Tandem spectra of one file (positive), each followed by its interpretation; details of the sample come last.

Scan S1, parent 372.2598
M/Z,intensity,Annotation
87.0438,9,C4H7O2+
89.0595,100,C4H9O2+
103.0387,57,C4H7O3+
103.0751,6,C5H11O2+
107.0701,8,C4H11O3+
131.0703,5,C6H11O3+
133.0859,86,C6H13O3+
147.0654,8,C6H11O4+
177.1127,13,C8H17O4+
327.2025,4,
Assignment: Likely formula C16H34O8 ([M+NH4]+, ion C16H38NO8+). Observed at 4.3 min.
Candidates for C16H34O8 [M+NH4]+, with the chance of each: CCOCCOCCOCCOCCOCCOCCOCCO 13% | something else 87%

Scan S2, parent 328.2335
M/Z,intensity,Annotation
70.0648,15,
89.0595,100,C4H9O2+
103.0390,19,C4H7O3+
133.0859,86,C6H13O3+
177.1117,16,C8H17O4+
215.1390,27,
229.1549,37,
233.0362,16,
234.0399,15,
283.1754,17,C12H27O7+ (loss of C2H7N)
Assignment: Likely formula C14H30O7 ([M+NH4]+, ion C14H34NO7+). Class: Organooxygen compounds. Observed at 3.6 min.
Candidates for C14H30O7 [M+NH4]+, with the chance of each: CCOCCOCCOCCOCCOCCOCCO 48% | CCC(O)COCCOCCOCCOCCOCCO 3% | something else 49%

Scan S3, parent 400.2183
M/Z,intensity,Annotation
61.9217,4,
87.0440,16,C4H7O2+
89.0596,8,C4H9O2+
103.0388,100,C4H7O3+
103.0751,8,C5H11O2+
131.0701,7,C6H11O3+
133.0858,10,C6H13O3+
147.0656,18,C6H11O4+
163.0966,6,C7H15O4+
191.0906,6,C8H15O5+
Assignment: Ion formula probably C16H34NO10+. Observed at 4.8 min.

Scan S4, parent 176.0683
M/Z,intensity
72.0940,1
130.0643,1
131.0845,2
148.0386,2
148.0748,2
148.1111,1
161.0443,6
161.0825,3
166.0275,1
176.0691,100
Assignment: Ion formula probably C8H11NNaO2+. This scan alone may not settle the call. Observed at 3.4 min.

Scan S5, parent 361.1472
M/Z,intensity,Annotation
157.0836,5,C6H14NaO3+
199.0580,10,C7H12NaO5+
201.0736,10,C7H14NaO5+
201.1087,2,C8H18NaO4+
215.0893,3,C8H16NaO5+
227.0898,5,C9H16NaO5+
229.1032,2,
245.0632,20,C8H14NaO7+
273.0941,4,C10H18NaO7+ (loss of C4H8O2)
361.1466,100,C14H26NaO9+ precursor
Assignment: Likely formula C14H26O9 ([M+Na]+, ion C14H26NaO9+). Observed at 4.7 min.

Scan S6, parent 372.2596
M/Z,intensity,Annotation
87.0439,10,C4H7O2+
89.0596,100,C4H9O2+
103.0388,64,C4H7O3+
103.0754,5,C5H11O2+
107.0701,8,C4H11O3+
131.0705,5,C6H11O3+
133.0859,83,C6H13O3+
147.0653,10,C6H11O4+
177.1123,11,C8H17O4+
327.2018,6,C14H31O8+ (loss of C2H7N)
Assignment: Likely formula C16H34O8 ([M+NH4]+, ion C16H38NO8+). Observed at 4.4 min.
Candidates for C16H34O8 [M+NH4]+, with the chance of each: CCOCCOCCOCCOCCOCCOCCOCCO 13% | something else 87%

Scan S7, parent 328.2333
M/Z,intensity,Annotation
89.0595,100,C4H9O2+
103.0387,19,C4H7O3+
133.0860,90,C6H13O3+
154.0732,16,
229.1550,25,
230.1052,12,
233.0366,17,
234.0392,32,
252.0500,19,
283.1765,13,
Assignment: Likely formula C14H30O7 ([M+NH4]+, ion C14H34NO7+). Class: Organooxygen compounds. This scan alone may not settle the call. Observed at 3.3 min.
Candidates for C14H30O7 [M+NH4]+, with the chance of each: CCOCCOCCOCCOCCOCCOCCO 31% | CCC(O)COCCOCCOCCOCCOCCO 3% | something else 66%

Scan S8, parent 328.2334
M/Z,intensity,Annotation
89.0596,100,C4H9O2+
103.0387,26,C4H7O3+
133.0859,99,C6H13O3+
154.0735,17,
177.1124,20,C8H17O4+
229.1544,34,
233.0358,21,
234.0394,31,
252.0501,20,
283.1750,18,C12H27O7+ (loss of C2H7N)
Assignment: Likely formula C14H30O7 ([M+NH4]+, ion C14H34NO7+). Class: Organooxygen compounds. This scan alone may not settle the call. Observed at 3.5 min.
Candidates for C14H30O7 [M+NH4]+, with the chance of each: CCOCCOCCOCCOCCOCCOCCO 31% | CCC(O)COCCOCCOCCOCCOCCO 3% | something else 66%

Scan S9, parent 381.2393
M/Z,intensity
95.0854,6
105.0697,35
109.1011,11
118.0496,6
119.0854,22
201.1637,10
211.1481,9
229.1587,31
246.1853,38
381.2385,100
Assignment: Formula candidates: C20H33N2O5+ (85% of fragment height). Top candidate: [M+H]+ of C20H32N2O5. Assuming C20H33N2O5+: assigned ions: 246.1853 C16H24NO+, 229.1587 C16H21O+, 201.1637 C15H21+, 119.0854 C9H11+, 118.0496 C4H8NO3+, 109.1011 C8H13+, 105.0697 C8H9+, 95.0854 C7H11+. Observed at 4.2 min.

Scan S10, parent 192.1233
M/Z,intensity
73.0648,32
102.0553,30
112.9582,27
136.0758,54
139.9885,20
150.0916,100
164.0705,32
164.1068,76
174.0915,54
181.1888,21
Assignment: Ion formula probably C8H18NO4+. This scan alone may not settle the call. Observed at 4.6 min.

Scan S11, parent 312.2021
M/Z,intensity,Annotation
89.0597,7,C4H9O2+
106.8607,7,
117.0545,100,C5H9O3+
120.0800,7,
133.0858,16,C6H13O3+
138.8769,6,
159.9658,6,
214.0093,8,
238.0143,7,
270.0177,7,
Assignment: Likely formula C13H26O7 ([M+NH4]+, ion C13H30NO7+). This scan alone may not settle the call. Observed at 4.1 min.
Candidates for C13H26O7 [M+NH4]+, with the chance of each: CCOCCOCCOCCOCCOCC(=O)OC 11% | CCOC(=O)CCOCCOCCOCCOCCO 7% | something else 82%

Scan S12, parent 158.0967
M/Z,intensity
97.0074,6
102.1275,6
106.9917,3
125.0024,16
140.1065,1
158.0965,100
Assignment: Ion formula probably C11H12N+. This scan alone may not settle the call. Observed at 3.5 min.

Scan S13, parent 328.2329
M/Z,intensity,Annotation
89.0594,100,C4H9O2+
114.0657,26,
133.0857,75,C6H13O3+
154.0731,21,
229.1537,22,
230.1048,19,
233.0363,16,
234.0391,41,
252.0496,16,
283.1755,16,C12H27O7+ (loss of C2H7N)
Assignment: Tentatively CCOCCOCCOCCOCCOCCOCCO (C14H30O7, [M+NH4]+). Class: Organooxygen compounds. This scan alone may not settle the call. Observed at 3.2 min.
Candidates for C14H30O7 [M+NH4]+, with the chance of each: CCOCCOCCOCCOCCOCCOCCO 53% | something else 47%

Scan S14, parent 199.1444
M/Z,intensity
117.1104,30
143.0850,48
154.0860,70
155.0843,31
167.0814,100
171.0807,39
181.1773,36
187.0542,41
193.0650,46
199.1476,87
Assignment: Ion formula probably C10H19N2O2+. This scan alone may not settle the call. Observed at 3.4 min.

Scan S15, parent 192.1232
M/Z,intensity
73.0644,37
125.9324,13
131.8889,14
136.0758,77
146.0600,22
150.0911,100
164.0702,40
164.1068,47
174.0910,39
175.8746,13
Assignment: Ion formula probably C8H18NO4+. This scan alone may not settle the call. Observed at 4.8 min.

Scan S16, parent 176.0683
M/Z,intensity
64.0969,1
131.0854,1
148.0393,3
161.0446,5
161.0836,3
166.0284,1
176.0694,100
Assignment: Ion formula probably C8H11NNaO2+. This scan alone may not settle the call. Observed at 3.5 min.

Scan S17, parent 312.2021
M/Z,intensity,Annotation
73.8802,4,
89.0599,17,C4H9O2+
101.1283,4,
117.0544,100,C5H9O3+
133.0852,12,C6H13O3+
168.8717,5,
261.0544,4,
279.8814,4,
284.1960,5,
284.9434,4,
Assignment: Likely formula C13H26O7 ([M+NH4]+, ion C13H30NO7+). This scan alone may not settle the call. Observed at 4.4 min.
Candidates for C13H26O7 [M+NH4]+, with the chance of each: COCCOCCOCCOCCOCCC(=O)OC 25% | something else 75%

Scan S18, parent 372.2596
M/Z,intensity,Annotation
87.0442,6,C4H7O2+
89.0595,100,C4H9O2+
103.0388,13,C4H7O3+
107.0698,8,C4H11O3+
131.0706,3,
133.0859,88,C6H13O3+
177.1130,11,C8H17O4+
239.1493,3,
327.2031,5,
329.1950,3,
Assignment: Likely formula C16H34O8 ([M+NH4]+, ion C16H38NO8+). Observed at 4.2 min.
Candidates for C16H34O8 [M+NH4]+, with the chance of each: CCOCCOCCOCCOCCOCCOCCOCCO 30% | CCC(O)COCCOCCOCCOCCOCCOCCO 5% | something else 65%

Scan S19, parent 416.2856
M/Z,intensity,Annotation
86.0962,2,
87.0440,6,C4H7O2+
89.0594,100,C4H9O2+
103.0392,2,
107.0703,8,C4H11O3+
133.0858,76,C6H13O3+
150.0649,2,
177.1123,12,C8H17O4+
198.2012,2,
382.8864,2,
Assignment: Likely formula C18H38O9 ([M+NH4]+, ion C18H42NO9+). Class: Organooxygen compounds. Observed at 4.8 min.
Candidates for C18H38O9 [M+NH4]+, with the chance of each: 3,6,9,12,15,18,21,24-octaoxahexacosan-1-ol, CCOCCOCCOCCOCCOCCOCCOCCOCCO 41% | something else 59%

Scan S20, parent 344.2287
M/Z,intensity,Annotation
89.0596,100,C4H9O2+
133.0858,91,C6H13O3+
139.1364,15,
153.1443,17,
169.8017,14,
170.0402,16,
181.1231,15,C11H17O2+
270.2997,15,
286.0611,78,
312.7260,15,
Assignment: Likely heptaethylene glycol, OCCOCCOCCOCCOCCOCCOCCO (C14H30O8, [M+NH4]+). Class: Organooxygen compounds. This scan alone may not settle the call. Observed at 4.2 min.
Candidates for C14H30O8 [M+NH4]+, with the chance of each: heptaethylene glycol, OCCOCCOCCOCCOCCOCCOCCO 85% | something else 15%

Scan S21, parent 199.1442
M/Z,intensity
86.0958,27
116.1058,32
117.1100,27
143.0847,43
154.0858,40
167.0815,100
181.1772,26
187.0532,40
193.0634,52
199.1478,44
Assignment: Ion formula probably C10H19N2O2+. This scan alone may not settle the call. Observed at 3.4 min.

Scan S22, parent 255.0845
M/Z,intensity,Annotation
130.1595,3,
139.0003,15,C4H4NaO4+
139.0733,3,C6H12NaO2+
152.1049,1,
157.0836,36,C6H14NaO3+ (loss of C4H2O3)
163.1116,1,
177.0916,1,
204.0996,1,
219.1211,24,
255.0839,100,C10H16NaO6+ precursor
Assignment: Likely formula C10H16O6 ([M+Na]+, ion C10H16NaO6+). This scan alone may not settle the call. Observed at 4.1 min.
Candidates for C10H16O6 [M+Na]+, with the chance of each: 4-[2,2-bis(hydroxymethyl)butoxy]-4-oxobut-2-enoic acid, CCC(CO)(CO)COC(=O)C=CC(=O)O 15% | something else 85%

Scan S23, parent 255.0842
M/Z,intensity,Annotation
90.9817,3,
95.0484,3,C6H7O+
130.1582,3,
138.9994,3,C4H4NaO4+
157.0836,34,C6H14NaO3+ (loss of C4H2O3)
163.1106,4,
215.9768,2,
219.1210,27,
237.0903,2,
255.0836,100,C10H16NaO6+ precursor
Assignment: Ion formula probably C10H16NaO6+. This scan alone may not settle the call. Observed at 4.0 min.

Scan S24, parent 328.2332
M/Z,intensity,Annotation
70.0649,12,
89.0595,100,C4H9O2+
103.0387,26,C4H7O3+
133.0858,80,C6H13O3+
154.0738,13,
177.1117,16,C8H17O4+
215.1376,16,
229.1544,32,
233.0373,16,
234.0391,29,
Assignment: Likely formula C14H30O7 ([M+NH4]+, ion C14H34NO7+). Class: Organooxygen compounds. This scan alone may not settle the call. Observed at 3.5 min.
Candidates for C14H30O7 [M+NH4]+, with the chance of each: CCOCCOCCOCCOCCOCCOCCO 31% | CCC(O)COCCOCCOCCOCCOCCO 3% | something else 66%

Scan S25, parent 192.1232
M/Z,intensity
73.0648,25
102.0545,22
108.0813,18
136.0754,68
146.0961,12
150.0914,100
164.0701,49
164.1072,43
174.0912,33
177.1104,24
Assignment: Ion formula probably C8H18NO4+. This scan alone may not settle the call. Observed at 4.8 min.

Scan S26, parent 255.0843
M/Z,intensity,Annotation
130.1587,4,
139.0002,18,C4H4NaO4+
139.0724,3,C6H12NaO2+
157.0835,35,C6H14NaO3+ (loss of C4H2O3)
163.1105,2,
164.0919,1,
189.1571,1,
195.1003,2,
219.1209,36,
255.0834,100,C10H16NaO6+ precursor
Assignment: Likely formula C10H16O6 ([M+Na]+, ion C10H16NaO6+). This scan alone may not settle the call. Observed at 4.1 min.
Candidates for C10H16O6 [M+Na]+, with the chance of each: 4-[2,2-bis(hydroxymethyl)butoxy]-4-oxobut-2-enoic acid, CCC(CO)(CO)COC(=O)C=CC(=O)O 17% | something else 83%

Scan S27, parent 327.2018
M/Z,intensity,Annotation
89.0596,100,C4H9O2+
107.0702,8,C4H11O3+
133.0860,45,C6H13O3+
152.0621,8,
153.0700,30,C12H9+
167.0681,22,
228.0941,9,
229.1013,13,
233.0364,50,
251.0469,25,
Assignment: Likely heptaethylene glycol, OCCOCCOCCOCCOCCOCCOCCO (C14H30O8, [M+H]+). Class: Organooxygen compounds. Observed at 4.3 min.
Candidates for C14H30O8 [M+H]+, with the chance of each: heptaethylene glycol, OCCOCCOCCOCCOCCOCCOCCO 89% | something else 11%

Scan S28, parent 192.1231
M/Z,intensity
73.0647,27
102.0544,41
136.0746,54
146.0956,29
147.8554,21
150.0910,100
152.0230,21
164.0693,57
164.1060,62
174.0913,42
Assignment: Ion formula probably C8H18NO4+. This scan alone may not settle the call. Observed at 4.6 min.

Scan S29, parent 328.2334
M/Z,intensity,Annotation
70.0649,16,
89.0596,100,C4H9O2+
103.0388,21,C4H7O3+
133.0861,83,C6H13O3+
177.1122,13,C8H17O4+
215.1393,24,
229.1550,35,
233.0376,13,
234.0402,20,
283.1765,18,
Assignment: Likely formula C14H30O7 ([M+NH4]+, ion C14H34NO7+). Class: Organooxygen compounds. This scan alone may not settle the call. Observed at 3.6 min.
Candidates for C14H30O7 [M+NH4]+, with the chance of each: CCOCCOCCOCCOCCOCCOCCO 31% | CCC(O)COCCOCCOCCOCCOCCO 3% | something else 66%

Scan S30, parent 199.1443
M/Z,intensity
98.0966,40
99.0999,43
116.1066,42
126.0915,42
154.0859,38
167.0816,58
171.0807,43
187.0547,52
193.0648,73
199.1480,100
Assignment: Ion formula probably C10H19N2O2+. This scan alone may not settle the call. Observed at 3.2 min.

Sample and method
Source given for the study: environmental samples
Mass spectrometer: Q Exactive
Preparation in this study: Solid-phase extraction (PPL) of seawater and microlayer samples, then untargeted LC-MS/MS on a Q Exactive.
Extract: solid-phase extraction (PPL)
Setting: seaspray mesocosm
Material: filter
Data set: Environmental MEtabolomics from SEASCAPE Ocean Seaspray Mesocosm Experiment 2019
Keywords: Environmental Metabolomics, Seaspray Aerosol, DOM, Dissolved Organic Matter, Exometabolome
